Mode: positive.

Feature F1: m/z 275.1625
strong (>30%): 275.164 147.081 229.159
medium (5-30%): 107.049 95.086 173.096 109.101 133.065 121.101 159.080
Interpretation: Tentatively Podocarpic acid, CC1(C(=O)O)CCCC2(C)c3cc(O)ccc3CCC12 (C17H22O3, [M+H]+). Likely class: Prenol lipids. tR 3.2 min.
Ranked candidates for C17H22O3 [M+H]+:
- Podocarpic acid, CC1(C(=O)O)CCCC2(C)c3cc(O)ccc3CCC12, p=0.55
- 13-Hydroxy-8,11,13-podocarpatrien-18-oic acid, CC1(C(=O)O)CCCC2(C)c3ccc(O)cc3CCC12, p=0.16
- other, p=0.29
Peak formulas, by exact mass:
- m/z 95.086 C7H11+ loss of C10H12O3
- m/z 107.049 C7H7O+ loss of C10H16O2
- m/z 109.101 C8H13+ loss of C9H10O3
- m/z 121.101 C9H13+ loss of C8H10O3
- m/z 133.065 C9H9O+ loss of C8H14O2
- m/z 147.081 C10H11O+ loss of C7H12O2
- m/z 159.080 C11H11O+ loss of C6H12O2
- m/z 173.096 C12H13O+ loss of C5H10O2
- m/z 229.159 C16H21O+ loss of CH2O2
- m/z 275.164 precursor

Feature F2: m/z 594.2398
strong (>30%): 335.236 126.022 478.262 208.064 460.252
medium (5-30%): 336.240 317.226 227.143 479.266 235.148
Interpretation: C26H44NO10S2+; most likely C26H43NO10S2 as [M+H]+. No structure assigned. Likely class: Steroids and steroid derivatives. tR 3.0 min.
Peak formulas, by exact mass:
- m/z 126.022 C2H8NO3S+
- m/z 208.064 C7H14NO4S+
- m/z 227.143 C16H19O+
- m/z 235.148 C18H19+
- m/z 317.226 C24H29+
- m/z 335.236 C24H31O+

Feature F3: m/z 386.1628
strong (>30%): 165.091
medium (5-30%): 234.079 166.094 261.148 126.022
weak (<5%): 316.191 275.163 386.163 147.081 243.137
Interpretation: Tentatively alpha-CEHC taurine, Cc1c(C)c2c(c(C)c1O)CCC(C)(CCC(=O)NCCS(=O)(=O)O)O2 (C18H27NO6S, [M+H]+). Likely class: Benzopyrans. tR 3.0 min.
Ranked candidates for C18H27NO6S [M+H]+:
- alpha-CEHC taurine, Cc1c(C)c2c(c(C)c1O)CCC(C)(CCC(=O)NCCS(=O)(=O)O)O2, p=0.68
- other, p=0.32
Peak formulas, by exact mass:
- m/z 126.022 C2H8NO3S+
- m/z 165.091 C10H13O2+
- m/z 234.079 C9H16NO4S+ loss of C9H12O2
- m/z 261.148 C16H21O3+ loss of C2H7NO3S
- m/z 386.163 precursor

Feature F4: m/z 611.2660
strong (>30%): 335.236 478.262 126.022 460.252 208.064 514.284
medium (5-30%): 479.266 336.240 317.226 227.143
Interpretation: C26H47N2O10S2+; most likely C26H43NO10S2 as [M+NH4]+. No structure assigned. Likely class: Steroids and steroid derivatives. tR 3.0 min.
Peak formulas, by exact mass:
- m/z 126.022 C2H8NO3S+
- m/z 208.064 C7H14NO4S+
- m/z 227.143 C16H19O+
- m/z 514.284 C26H44NO7S+ loss of H3NO3S

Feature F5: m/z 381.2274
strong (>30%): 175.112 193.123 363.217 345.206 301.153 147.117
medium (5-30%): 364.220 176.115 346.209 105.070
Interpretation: C21H33O6+; most likely C21H32O6 as [M+H]+. No structure assigned. tR 3.2 min.
Peak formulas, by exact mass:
- m/z 105.070 C8H9+
- m/z 147.117 C11H15+
- m/z 175.112 C12H15O+
- m/z 193.123 C12H17O2+ loss of C9H16O4
- m/z 345.206 C21H29O4+ loss of 2 H2O
- m/z 363.217 C21H31O5+ loss of H2O

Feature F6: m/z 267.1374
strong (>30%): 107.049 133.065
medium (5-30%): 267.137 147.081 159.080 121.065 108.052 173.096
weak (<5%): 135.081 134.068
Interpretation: C18H19O2+; most likely C18H18O2 as [M+H]+. No structure assigned. tR 3.2 min.
Ranked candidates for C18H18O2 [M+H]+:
- 4b,5,6,10b,11,12-hexahydrochrysene-2,8-diol, Oc1ccc2c(c1)CCC1c3ccc(O)cc3CCC21, p=0.08
- Oc1ccc2c(c1)CCC1(C2)Cc2ccc(O)cc2C1, p=0.05
- Oc1ccc2c(c1)CC1(CC2)Cc2ccc(O)cc2C1, p=0.04
- other, p=0.83
Peak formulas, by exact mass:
- m/z 107.049 C7H7O+ loss of C11H12O
- m/z 121.065 C8H9O+ loss of C10H10O
- m/z 133.065 C9H9O+ loss of C9H10O
- m/z 135.081 C9H11O+ loss of C9H8O
- m/z 147.081 C10H11O+ loss of C8H8O
- m/z 159.080 C11H11O+ loss of C7H8O
- m/z 173.096 C12H13O+ loss of C6H6O
- m/z 267.137 precursor

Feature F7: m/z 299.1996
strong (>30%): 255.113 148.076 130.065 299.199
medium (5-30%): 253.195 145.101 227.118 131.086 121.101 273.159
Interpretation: Best ion formula, uncertain: C20H27O2+. Much of the strong signal is not assigned to this ion. tR 3.0 min.

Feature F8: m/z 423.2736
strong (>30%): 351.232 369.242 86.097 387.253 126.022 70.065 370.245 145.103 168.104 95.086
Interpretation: Losses from the precursor: 2 H2O to 387.253, 3 H2O to 369.242. Fragments with one fitting formula: 95.086 C7H11+, 86.097 C5H12N+, 70.065 C4H8N+. Often a marker: 86.097 (leucine or isoleucine immonium), 70.065 (proline immonium); isomers are possible. tR 3.2 min.

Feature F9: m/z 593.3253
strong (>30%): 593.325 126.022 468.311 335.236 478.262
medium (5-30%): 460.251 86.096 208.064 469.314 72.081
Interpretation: Fragments with one fitting formula: 86.096 C5H12N+, 72.081 C4H10N+. Often a marker: 86.096 (leucine or isoleucine immonium); isomers are possible. Tentative formulas, best first: C31H49N2O7S+ 0.21. tR 3.1 min.

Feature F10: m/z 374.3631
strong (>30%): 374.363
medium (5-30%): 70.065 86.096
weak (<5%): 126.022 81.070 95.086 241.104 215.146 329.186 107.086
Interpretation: Fragments with one fitting formula: 107.086 C8H11+, 95.086 C7H11+, 86.096 C5H12N+, 81.070 C6H9+, 70.065 C4H8N+. Often a marker: 86.096 (leucine or isoleucine immonium), 70.065 (proline immonium); isomers are possible. Tentative formulas, best first: C22H48NO3+ 0.17. tR 3.2 min.

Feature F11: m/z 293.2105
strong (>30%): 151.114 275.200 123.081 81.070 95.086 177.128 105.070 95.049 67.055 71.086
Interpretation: Losses from the precursor: H2O to 275.200. Fragments with one fitting formula: 105.070 C8H9+, 95.086 C7H11+, 81.070 C6H9+, 71.086 C5H11+, 67.055 C5H7+. tR 3.1 min.

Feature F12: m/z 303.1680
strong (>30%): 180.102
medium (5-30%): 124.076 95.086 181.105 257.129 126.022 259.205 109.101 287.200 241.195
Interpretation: C17H23N2O3+; most likely C17H22N2O3 as [M+H]+. No structure assigned. tR 3.2 min.
Peak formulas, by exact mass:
- m/z 95.086 C7H11+
- m/z 109.101 C8H13+ loss of C9H10N2O3
- m/z 124.076 C7H10NO+ loss of C10H13NO2
- m/z 180.102 C10H14NO2+ loss of C7H9NO
- m/z 257.129 C15H17N2O2+ loss of C2H6O

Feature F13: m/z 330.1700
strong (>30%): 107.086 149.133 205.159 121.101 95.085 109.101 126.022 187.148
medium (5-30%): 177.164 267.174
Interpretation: Tentative formulas, best first: C19H24NO4+ 0.54. If C19H24NO4+: fragments: 205.159 C14H21O+, 187.148 C14H19+, 177.164 C13H21+, 149.133 C11H17+, 121.101 C9H13+, 109.101 C8H13+, 107.086 C8H11+, 95.085 C7H11+. tR 3.0 min.

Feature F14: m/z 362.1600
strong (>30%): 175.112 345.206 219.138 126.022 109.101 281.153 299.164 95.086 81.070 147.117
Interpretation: Fragments with one fitting formula: 147.117 C11H15+, 109.101 C8H13+, 95.086 C7H11+, 81.070 C6H9+. tR 3.2 min.

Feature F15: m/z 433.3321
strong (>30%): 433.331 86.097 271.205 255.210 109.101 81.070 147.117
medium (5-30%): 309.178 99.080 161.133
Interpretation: Fragments with one fitting formula: 161.133 C12H17+, 147.117 C11H15+, 109.101 C8H13+, 86.097 C5H12N+, 81.070 C6H9+. Often a marker: 86.097 (leucine or isoleucine immonium); isomers are possible. tR 3.2 min.

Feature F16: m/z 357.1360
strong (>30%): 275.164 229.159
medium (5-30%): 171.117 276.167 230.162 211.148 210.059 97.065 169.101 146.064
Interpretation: Fragments with one fitting formula: 171.117 C13H15+, 169.101 C13H13+. tR 3.1 min.

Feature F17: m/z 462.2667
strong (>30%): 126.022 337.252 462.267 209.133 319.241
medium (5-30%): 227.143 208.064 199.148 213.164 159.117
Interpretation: Best ion formula, uncertain: C26H40NO4S+. tR 3.2 min.
Peak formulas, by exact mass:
- m/z 126.022 C2H8NO3S+
- m/z 159.117 C12H15+
- m/z 199.148 C15H19+
- m/z 208.064 C7H14NO4S+
- m/z 209.133 C16H17+
- m/z 213.164 C16H21+
- m/z 227.143 C16H19O+
- m/z 319.241 C24H31+ loss of C2H9NO4S
- m/z 337.252 C24H33O+ loss of C2H7NO3S
- m/z 462.267 precursor

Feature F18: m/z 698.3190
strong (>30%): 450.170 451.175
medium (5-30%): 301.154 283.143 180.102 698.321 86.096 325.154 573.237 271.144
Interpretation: C35H48N5O8S+; most likely C35H47N5O8S as [M+H]+. No structure assigned. Likely class: Tetrapyrroles and derivatives. tR 3.2 min.
Peak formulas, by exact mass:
- m/z 86.096 C5H12N+
- m/z 180.102 C10H14NO2+
- m/z 573.237 C28H37N4O7S+ loss of C7H11NO
- m/z 698.321 precursor

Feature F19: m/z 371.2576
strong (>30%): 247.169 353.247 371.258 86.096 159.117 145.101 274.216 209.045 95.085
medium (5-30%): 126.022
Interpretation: Losses from the precursor: H2O to 353.247. Fragments with one fitting formula: 159.117 C12H15+, 145.101 C11H13+, 95.085 C7H11+, 86.096 C5H12N+. Often a marker: 86.096 (leucine or isoleucine immonium); isomers are possible. Tentative formulas, best first: C18H36N4O2P+ 0.40. tR 3.1 min.

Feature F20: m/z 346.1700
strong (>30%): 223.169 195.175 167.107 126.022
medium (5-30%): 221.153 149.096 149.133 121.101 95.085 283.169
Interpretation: Fragments with one fitting formula: 149.133 C11H17+, 121.101 C9H13+, 95.085 C7H11+. tR 3.2 min.

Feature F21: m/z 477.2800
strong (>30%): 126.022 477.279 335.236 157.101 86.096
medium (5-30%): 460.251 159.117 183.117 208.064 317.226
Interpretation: Losses from the precursor: NH3 to 460.251. Fragments with one fitting formula: 159.117 C12H15+, 157.101 C12H13+, 86.096 C5H12N+. Often a marker: 86.096 (leucine or isoleucine immonium); isomers are possible. Tentative formulas, best first: C26H41N2O4S+ 0.22. tR 3.2 min.

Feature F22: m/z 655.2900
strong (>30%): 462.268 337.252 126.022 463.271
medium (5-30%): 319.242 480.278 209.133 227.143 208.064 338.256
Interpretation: C28H51N2O11S2+; most likely C28H47NO11S2 as [M+NH4]+. No structure assigned. tR 3.1 min.
Peak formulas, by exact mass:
- m/z 126.022 C2H8NO3S+
- m/z 208.064 C7H14NO4S+
- m/z 227.143 C16H19O+

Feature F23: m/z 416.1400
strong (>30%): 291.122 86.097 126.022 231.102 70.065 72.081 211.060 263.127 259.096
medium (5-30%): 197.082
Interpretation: Best ion formula, uncertain: C18H26NO8S+. A better scan would help confirm this. tR 3.0 min.
Ranked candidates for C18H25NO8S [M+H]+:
- COC1=C(OC)C(=O)C(CC=C(C)CCC(=O)NCCS(=O)(=O)O)=C(C)C1=O (in silico), p=0.13
- other, p=0.87
Peak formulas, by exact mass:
- m/z 70.065 C4H8N+
- m/z 72.081 C4H10N+
- m/z 86.097 C5H12N+
- m/z 126.022 C2H8NO3S+
- m/z 197.082 C10H13O4+
- m/z 211.060 C10H11O5+
- m/z 231.102 C14H15O3+ loss of C4H11NO5S
- m/z 259.096 C15H15O4+ loss of C3H11NO4S
- m/z 263.127 C15H19O4+ loss of C3H7NO4S
- m/z 291.122 C16H19O5+ loss of C2H7NO3S

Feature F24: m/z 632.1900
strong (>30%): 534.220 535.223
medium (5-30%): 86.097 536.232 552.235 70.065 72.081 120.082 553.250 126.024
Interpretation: Losses from the precursor: SO3 to 552.235. Fragments with one fitting formula: 86.097 C5H12N+, 72.081 C4H10N+, 70.065 C4H8N+. Often a marker: 86.097 (leucine or isoleucine immonium); isomers are possible. tR 3.0 min.

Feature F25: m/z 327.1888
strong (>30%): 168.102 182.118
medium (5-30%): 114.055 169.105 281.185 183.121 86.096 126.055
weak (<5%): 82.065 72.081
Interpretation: C16H27N2O5+; most likely C16H26N2O5 as [M+H]+. No structure assigned. tR 3.1 min.
Peak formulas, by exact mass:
- m/z 72.081 C4H10N+
- m/z 82.065 C5H8N+
- m/z 86.096 C5H12N+
- m/z 114.055 C5H8NO2+
- m/z 126.055 C6H8NO2+
- m/z 168.102 C9H14NO2+ loss of C7H13NO3
- m/z 182.118 C10H16NO2+ loss of C6H11NO3
- m/z 281.185 C15H25N2O3+ loss of CH2O2

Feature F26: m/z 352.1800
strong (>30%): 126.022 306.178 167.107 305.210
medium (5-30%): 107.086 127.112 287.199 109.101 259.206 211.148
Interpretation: C15H30NO6S+; most likely C15H29NO6S as [M+H]+. No structure assigned. tR 3.2 min.
Ranked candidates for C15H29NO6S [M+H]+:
- O=C(O)CCCCCCCCCCCC(=O)NCCS(=O)(=O)O (in silico), p=0.16
- other, p=0.84
Peak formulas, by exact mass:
- m/z 107.086 C8H11+
- m/z 109.101 C8H13+
- m/z 126.022 C2H8NO3S+
- m/z 127.112 C8H15O+
- m/z 167.107 C10H15O2+ loss of C5H15NO4S

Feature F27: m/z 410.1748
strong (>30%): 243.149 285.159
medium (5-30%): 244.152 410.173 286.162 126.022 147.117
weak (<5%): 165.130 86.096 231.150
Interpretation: Best ion formula, uncertain: C19H28N3O5S+. tR 3.1 min.
Peak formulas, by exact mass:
- m/z 126.022 C2H8NO3S+
- m/z 147.117 C11H15+
- m/z 243.149 C15H19N2O+ loss of C4H9NO4S
- m/z 285.159 C17H21N2O2+ loss of C2H7NO3S
- m/z 410.173 precursor

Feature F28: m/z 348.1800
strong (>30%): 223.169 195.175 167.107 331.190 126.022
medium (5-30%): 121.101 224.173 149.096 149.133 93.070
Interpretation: Best ion formula, uncertain: C19H26NO5+. The call may need more than this one scan. tR 3.2 min.
Peak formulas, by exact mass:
- m/z 93.070 C7H9+
- m/z 121.101 C9H13+
- m/z 149.096 C10H13O+ loss of C9H13NO4
- m/z 149.133 C11H17+ loss of C8H9NO5
- m/z 167.107 C10H15O2+ loss of C9H11NO3
- m/z 195.175 C13H23O+ loss of C6H3NO4
- m/z 223.169 C14H23O2+ loss of C5H3NO3

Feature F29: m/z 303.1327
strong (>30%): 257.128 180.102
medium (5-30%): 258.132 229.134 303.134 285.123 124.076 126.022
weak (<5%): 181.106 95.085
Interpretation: C16H19N2O4+; most likely C16H18N2O4 as [M+H]+. No structure assigned. tR 3.1 min.
Ranked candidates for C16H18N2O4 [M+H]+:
- C=CC1=C(C)C(=CC2=C(C)C(CCC(=O)O)C(=O)N2)NC1=O, p=0.17
- other, p=0.83
Peak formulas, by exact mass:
- m/z 124.076 C7H10NO+ loss of C9H9NO3
- m/z 180.102 C10H14NO2+ loss of C6H5NO2
- m/z 229.134 C14H17N2O+ loss of C2H2O3
- m/z 257.128 C15H17N2O2+ loss of CH2O2
- m/z 285.123 C16H17N2O3+ loss of H2O
- m/z 303.134 precursor

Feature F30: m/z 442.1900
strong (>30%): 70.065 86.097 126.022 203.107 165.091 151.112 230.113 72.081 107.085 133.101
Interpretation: Fragments with one fitting formula: 133.101 C10H13+, 107.085 C8H11+, 86.097 C5H12N+, 72.081 C4H10N+, 70.065 C4H8N+. Often a marker: 86.097 (leucine or isoleucine immonium), 70.065 (proline immonium); isomers are possible. Tentative formulas, best first: C21H32NO7S+ 0.32. tR 3.2 min.

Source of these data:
Sample origin: Mus musculus
Acquired on: Q Exactive
This injection: time: age 14.5 weeks; health: healthy; material: feces; treatment: air (control); method: RPLC positive mode Q Exactive; genotype: Ldlr knockout; medium: high-fat diet
Study: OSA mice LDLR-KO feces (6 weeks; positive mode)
